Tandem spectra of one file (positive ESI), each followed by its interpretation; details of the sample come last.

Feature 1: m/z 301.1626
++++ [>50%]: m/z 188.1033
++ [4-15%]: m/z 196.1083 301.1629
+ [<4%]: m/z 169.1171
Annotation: Not annotated. Energy setting: 15.

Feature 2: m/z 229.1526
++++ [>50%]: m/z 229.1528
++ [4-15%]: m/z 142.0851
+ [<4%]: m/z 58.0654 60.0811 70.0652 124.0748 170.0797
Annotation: Precursor loses C3H9N to 170.0797. Small ions: 60.0811 C3H10N+, 58.0654 C3H8N+. Energy setting: 10.

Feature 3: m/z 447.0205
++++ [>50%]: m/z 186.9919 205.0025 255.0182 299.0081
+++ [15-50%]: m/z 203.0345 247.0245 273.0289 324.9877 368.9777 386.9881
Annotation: Tentative formulas, best first: C11H17N2O13P2+, score 0.81. The first would be C11H16N2O13P2 as [M+H]+. If C11H17N2O13P2+: fragments: 386.9881 C10H13O12P2+, 368.9777 C10H11O11P2+, 324.9877 C9H11O9P2+, 299.0081 C8H13O8P2+, 273.0289 C7H15O7P2+, 255.0182 C7H13O6P2+, 247.0245 C4H13N2O6P2+, 205.0025 C3H11O6P2+, 186.9919 C3H9O5P2+. Energy setting: 15.

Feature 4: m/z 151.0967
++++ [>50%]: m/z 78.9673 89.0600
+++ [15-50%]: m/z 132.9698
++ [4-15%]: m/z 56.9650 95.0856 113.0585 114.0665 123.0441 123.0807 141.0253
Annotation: Ion C6H15O4+, likely [M+H]+ of C6H14O4; structure open. Energy setting: 20.

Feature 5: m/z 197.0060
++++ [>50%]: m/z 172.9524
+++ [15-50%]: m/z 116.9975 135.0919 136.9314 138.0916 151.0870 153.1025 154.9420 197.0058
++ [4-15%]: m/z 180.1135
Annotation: Unknown. Energy setting: 20.

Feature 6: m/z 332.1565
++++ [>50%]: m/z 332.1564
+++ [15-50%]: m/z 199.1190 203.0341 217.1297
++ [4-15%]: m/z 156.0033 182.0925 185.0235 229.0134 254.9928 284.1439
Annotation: No confident match or formula. Energy setting: 20.

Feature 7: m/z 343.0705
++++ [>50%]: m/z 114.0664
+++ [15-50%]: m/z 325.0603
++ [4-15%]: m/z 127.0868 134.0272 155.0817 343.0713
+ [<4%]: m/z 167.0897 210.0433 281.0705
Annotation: Precursor loses H2O to 325.0603. Small ions: 155.0817 C7H11N2O2+, 127.0868 C6H11N2O+, 114.0664 C4H8N3O+. Tentative formulas, best first: C12H15N4O6S+, score 0.25. Energy setting: 20.

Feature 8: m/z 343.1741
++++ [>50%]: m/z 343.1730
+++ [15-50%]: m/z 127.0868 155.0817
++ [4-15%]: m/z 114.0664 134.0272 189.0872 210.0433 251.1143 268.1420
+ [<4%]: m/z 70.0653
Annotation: Precursor loses C2H5NO2 to 268.1420. Small ions: 155.0817 C7H11N2O2+, 127.0868 C6H11N2O+, 114.0664 C4H8N3O+, 70.0653 C4H8N+. Energy setting: 20.

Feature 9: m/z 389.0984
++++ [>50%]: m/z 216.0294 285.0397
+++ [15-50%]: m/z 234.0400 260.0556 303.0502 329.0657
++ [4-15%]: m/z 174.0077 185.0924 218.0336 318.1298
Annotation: Precursor loses C5H7NO3 to 260.0556. Tentative formulas, best first: C18H17N2O8+, score 0.69. The first would be C18H16N2O8 as [M+H]+. If C18H17N2O8+: peaks explained: 329.0657 C17H13O7+, 303.0502 C15H11O7+, 285.0397 C15H9O6+, 260.0556 C13H10NO5+, 234.0400 C11H8NO5+, 216.0294 C11H6NO4+. Energy setting: 20.

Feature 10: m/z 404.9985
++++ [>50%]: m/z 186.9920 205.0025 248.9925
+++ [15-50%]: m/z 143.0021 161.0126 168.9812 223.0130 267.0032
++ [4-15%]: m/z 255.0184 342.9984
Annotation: Tentative formulas, best first: C15H11NaO10P+, score 0.89. The first would be C15H11O10P as [M+Na]+. If C15H11NaO10P+: fragments: 342.9984 C14H9NaO7P+, 255.0184 C12H9NaO3P+, 248.9925 C9H7NaO5P+, 205.0025 C8H7NaO3P+. Energy setting: 20.

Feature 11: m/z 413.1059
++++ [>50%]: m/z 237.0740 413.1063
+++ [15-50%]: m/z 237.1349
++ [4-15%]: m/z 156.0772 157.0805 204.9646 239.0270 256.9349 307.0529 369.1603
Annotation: Ion C16H22NaO11+, likely [M+Na]+ of C16H22O11; structure open. Energy setting: 20.
Annotated peaks: 413.1063: C16H22NaO11+ (precursor) | 237.0740: C10H14NaO5+

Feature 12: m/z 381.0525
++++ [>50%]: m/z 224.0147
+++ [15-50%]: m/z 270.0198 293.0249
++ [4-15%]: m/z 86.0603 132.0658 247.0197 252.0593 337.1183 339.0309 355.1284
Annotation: Small ions: 132.0658 C5H10NO3+, 86.0603 C4H8NO+. Energy setting: 25.

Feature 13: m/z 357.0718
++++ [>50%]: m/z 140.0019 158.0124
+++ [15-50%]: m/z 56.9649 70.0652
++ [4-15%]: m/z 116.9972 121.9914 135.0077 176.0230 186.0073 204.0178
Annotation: Small ions: 70.0652 C4H8N+. Often a marker: 70.0652 (proline immonium); isomers are possible. Energy setting: 60.

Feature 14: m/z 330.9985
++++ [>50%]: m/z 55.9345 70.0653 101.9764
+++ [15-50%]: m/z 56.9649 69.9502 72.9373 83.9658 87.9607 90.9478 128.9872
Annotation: Likely inorganic or metal-containing ion. Energy setting: 80.

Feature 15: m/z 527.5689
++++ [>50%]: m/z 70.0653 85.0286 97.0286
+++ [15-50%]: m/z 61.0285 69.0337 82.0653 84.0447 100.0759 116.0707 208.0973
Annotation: Small ions: 116.0707 C5H10NO2+, 100.0759 C5H10NO+, 97.0286 C5H5O2+, 85.0286 C4H5O2+, 84.0447 C4H6NO+, 82.0653 C5H8N+, 70.0653 C4H8N+, 69.0337 C4H5O+, 61.0285 C2H5O2+. Often a marker: 84.0447 (glutamate or glutamine fragment), 70.0653 (proline immonium); isomers are possible. Energy setting: 80.

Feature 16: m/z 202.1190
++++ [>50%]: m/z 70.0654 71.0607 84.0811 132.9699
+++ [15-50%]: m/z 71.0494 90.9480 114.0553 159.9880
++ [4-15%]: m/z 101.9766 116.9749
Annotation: Ion C8H16N3O3+, likely [M+H]+ of C8H15N3O3; structure open. Energy setting: 40.
Structure candidates for C8H15N3O3 [M+H]+, most likely first: 2-Oxo-5-(3,3-dimethylguanidine-1-yl)pentanoic acid, CN(C)C(N)=NCCCC(=O)C(=O)O: 0.16 | none of these: 0.84
Annotated peaks: 114.0553: C5H8NO2+ loss of C3H8N2O | 84.0811: C5H10N+ | 71.0607: C3H7N2+ | 71.0494: C4H7O+ | 70.0654: C4H8N+

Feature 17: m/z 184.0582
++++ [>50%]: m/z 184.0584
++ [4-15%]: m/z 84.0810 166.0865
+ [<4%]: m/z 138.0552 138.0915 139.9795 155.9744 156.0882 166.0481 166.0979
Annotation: Best ion formula, uncertain: C6H11NNaO4+. This spectrum alone may not be enough to confirm it. Energy setting: 15.

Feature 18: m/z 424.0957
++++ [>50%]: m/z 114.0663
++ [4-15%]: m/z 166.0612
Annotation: Small ions: 114.0663 C4H8N3O+. Tentative formulas, best first: C12H18N5O12+, score 0.16. Energy setting: 60.

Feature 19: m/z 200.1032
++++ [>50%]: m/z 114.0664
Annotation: Ion C8H14N3O3+, likely [M+H]+ of C8H13N3O3; structure open. Energy setting: 25.
Annotated peaks: 114.0664: C4H8N3O+ loss of C4H6O2

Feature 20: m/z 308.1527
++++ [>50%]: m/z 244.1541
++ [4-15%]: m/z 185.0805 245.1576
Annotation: Tentative formulas, best first: C13H26NO5S+, score 0.55. The first would be C13H25NO5S as [M+H]+. If C13H26NO5S+: peaks explained: 244.1541 C12H22NO4+, 185.0805 C9H13O4+. Energy setting: 20.

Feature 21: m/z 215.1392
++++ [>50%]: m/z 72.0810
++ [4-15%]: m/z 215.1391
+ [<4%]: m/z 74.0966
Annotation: Ion C10H19N2O3+, likely [M+H]+ of C10H18N2O3; structure open. Energy setting: 25.
Annotated peaks: 215.1391: C10H19N2O3+ (precursor) | 72.0810: C4H10N+

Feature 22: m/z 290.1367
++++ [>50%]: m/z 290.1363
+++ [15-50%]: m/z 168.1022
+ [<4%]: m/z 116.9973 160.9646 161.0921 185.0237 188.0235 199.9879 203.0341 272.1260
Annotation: Precursor loses H2O to 272.1260. Small ions: 168.1022 C9H14NO2+. Tentative formulas, best first: C14H21NNaO4+, score 0.11. Energy setting: 20.

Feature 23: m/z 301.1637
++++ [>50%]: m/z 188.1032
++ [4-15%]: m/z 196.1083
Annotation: Tentative formulas, best first: C14H22N4NaO2+, score 0.08. Energy setting: 20.

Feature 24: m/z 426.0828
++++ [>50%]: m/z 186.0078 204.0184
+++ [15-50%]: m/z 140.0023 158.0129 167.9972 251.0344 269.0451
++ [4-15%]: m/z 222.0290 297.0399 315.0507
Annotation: Likely metal adduct ion. Energy setting: 40.

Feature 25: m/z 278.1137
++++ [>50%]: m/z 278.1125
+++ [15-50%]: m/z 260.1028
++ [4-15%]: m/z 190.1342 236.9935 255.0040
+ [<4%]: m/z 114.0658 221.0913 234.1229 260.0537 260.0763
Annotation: Precursor loses H2O to 260.1028, CO2 to 234.1229. Tentative formulas, best first: C13H16N3O4+, score 0.69. The first would be C13H15N3O4 as [M+H]+. If C13H16N3O4+: fragments: 260.1028 C13H14N3O3+, 190.1342 C11H16N3+, 114.0658 C4H8N3O+. Energy setting: 10.

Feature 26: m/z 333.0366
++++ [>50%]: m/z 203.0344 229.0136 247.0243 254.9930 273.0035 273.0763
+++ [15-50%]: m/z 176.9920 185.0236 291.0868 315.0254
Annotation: Precursor loses H2O to 315.0254. Tentative formulas, best first: C14H9N2O8+, score 0.31. Energy setting: 10.

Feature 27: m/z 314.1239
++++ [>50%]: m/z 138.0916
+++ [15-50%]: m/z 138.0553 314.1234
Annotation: Best ion formula, uncertain: C14H20NO7+. Energy setting: 15.
Structure candidates for C14H19NO7 [M+H]+, most likely first: CN(C)c1ccc(OC2OC(C(=O)O)C(O)C(O)C2O)cc1: 0.10 | none of these: 0.90
Annotated peaks: 314.1234: C14H20NO7+ (precursor) | 138.0916: C8H12NO+ | 138.0553: C7H8NO2+

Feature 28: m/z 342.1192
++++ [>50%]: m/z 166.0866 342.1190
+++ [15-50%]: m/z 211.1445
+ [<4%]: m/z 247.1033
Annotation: Precursor loses C6H8O6 to 166.0866. Small ions: 166.0866 C9H12NO2+. Energy setting: 15.

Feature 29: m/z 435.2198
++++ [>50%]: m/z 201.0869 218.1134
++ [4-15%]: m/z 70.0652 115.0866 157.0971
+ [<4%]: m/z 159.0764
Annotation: Best ion formula, uncertain: C16H31N6O8+. This scan alone may not settle the call. Energy setting: 15.
Annotated peaks: 218.1134: C8H16N3O4+ | 201.0869: C8H13N2O4+ | 157.0971: C7H13N2O2+ | 115.0866: C5H11N2O+ | 70.0652: C4H8N+

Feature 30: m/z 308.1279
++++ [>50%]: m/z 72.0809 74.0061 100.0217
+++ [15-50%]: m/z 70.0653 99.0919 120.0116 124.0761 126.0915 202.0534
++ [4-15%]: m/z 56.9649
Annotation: Tentative formulas, best first: C11H22N3O5S+, score 0.54. The first would be C11H21N3O5S as [M+H]+. If C11H22N3O5S+: main product ions: 202.0534 C8H12NO3S+, 126.0915 C7H12NO+, 124.0761 C7H10NO+, 120.0116 C3H6NO2S+, 100.0217 C4H6NS+, 99.0919 C5H11N2+, 74.0061 C2H4NS+, 72.0809 C4H10N+, 70.0653 C4H8N+. Energy setting: 60.

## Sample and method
Study organism: Homo sapiens
Project: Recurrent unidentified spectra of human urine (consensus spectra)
